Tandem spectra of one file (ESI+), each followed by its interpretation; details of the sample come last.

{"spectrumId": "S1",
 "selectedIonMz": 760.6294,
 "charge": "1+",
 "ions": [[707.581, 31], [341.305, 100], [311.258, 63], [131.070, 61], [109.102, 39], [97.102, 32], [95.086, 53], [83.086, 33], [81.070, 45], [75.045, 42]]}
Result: Small ions: 109.102 C8H13+, 97.102 C7H13+, 95.086 C7H11+, 83.086 C6H11+, 81.070 C6H9+, 75.045 C3H7O2+. Retention time: 5.9 min.

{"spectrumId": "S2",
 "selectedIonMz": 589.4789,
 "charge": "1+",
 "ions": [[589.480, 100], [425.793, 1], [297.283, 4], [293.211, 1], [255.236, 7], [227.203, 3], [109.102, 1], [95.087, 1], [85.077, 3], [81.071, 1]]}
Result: Small ions: 109.102 C8H13+, 95.087 C7H11+, 85.077 C4H9N2+. Retention time: 5.9 min.

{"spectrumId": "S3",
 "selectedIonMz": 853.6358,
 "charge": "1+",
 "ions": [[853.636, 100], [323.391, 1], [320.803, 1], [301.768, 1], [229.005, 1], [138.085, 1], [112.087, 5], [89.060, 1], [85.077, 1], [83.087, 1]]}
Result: Small ions: 112.087 C5H10N3+, 89.060 C4H9O2+, 85.077 C4H9N2+. Possible markers: 89.060 (polyethylene glycol unit). Retention time: 5.9 min.

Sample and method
Organism: Homo sapiens
Mass spectrometer: Q Exactive
Preparation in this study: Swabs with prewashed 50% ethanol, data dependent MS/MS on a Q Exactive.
Material: skin or object surface swab
Extract: 50% ethanol swab
Dataset: MS Group 4 Person 4.1 through 4.4
